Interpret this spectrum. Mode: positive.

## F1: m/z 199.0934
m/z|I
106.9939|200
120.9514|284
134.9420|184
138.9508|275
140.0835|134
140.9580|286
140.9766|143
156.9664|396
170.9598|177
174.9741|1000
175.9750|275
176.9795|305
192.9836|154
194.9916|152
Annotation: No annotation. Retention 34 s.

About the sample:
Instrument: maXis
Method: C18 reversed phase, positive mode, maXis Impact
Run type: blank
Title: Metabolome vs Metagenome Project
